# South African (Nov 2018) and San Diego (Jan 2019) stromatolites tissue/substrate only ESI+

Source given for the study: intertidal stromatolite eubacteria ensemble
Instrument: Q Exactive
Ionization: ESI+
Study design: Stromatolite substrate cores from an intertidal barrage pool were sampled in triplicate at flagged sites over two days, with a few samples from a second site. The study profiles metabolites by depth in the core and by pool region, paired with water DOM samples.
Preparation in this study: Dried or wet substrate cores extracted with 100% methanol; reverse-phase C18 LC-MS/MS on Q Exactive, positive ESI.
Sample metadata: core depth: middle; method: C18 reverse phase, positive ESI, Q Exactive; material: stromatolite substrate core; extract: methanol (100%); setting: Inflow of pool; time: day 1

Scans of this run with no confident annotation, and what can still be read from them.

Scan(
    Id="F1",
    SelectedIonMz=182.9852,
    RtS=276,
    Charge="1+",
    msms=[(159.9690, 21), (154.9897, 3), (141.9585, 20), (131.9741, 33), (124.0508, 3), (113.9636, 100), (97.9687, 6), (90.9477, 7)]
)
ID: Likely inorganic or metal-containing ion.

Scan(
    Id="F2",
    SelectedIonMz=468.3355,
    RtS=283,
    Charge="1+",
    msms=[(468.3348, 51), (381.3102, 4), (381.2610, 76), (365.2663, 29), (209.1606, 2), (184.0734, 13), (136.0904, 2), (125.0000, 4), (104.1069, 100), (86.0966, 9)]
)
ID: Small ions: 104.1069 C5H14NO+, 86.0966 C5H12N+. Commonly read as 104.1069 (choline), though other structures fit. No formula scored well. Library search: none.

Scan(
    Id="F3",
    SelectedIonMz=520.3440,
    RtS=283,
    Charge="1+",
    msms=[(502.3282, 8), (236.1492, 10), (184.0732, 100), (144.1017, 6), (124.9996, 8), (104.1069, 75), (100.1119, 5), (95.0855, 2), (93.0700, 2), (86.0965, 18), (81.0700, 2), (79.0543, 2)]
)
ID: Small ions: 144.1017 C7H14NO2+, 104.1069 C5H14NO+, 86.0965 C5H12N+. Commonly read as 104.1069 (choline), though other structures fit. No formula scored well. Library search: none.
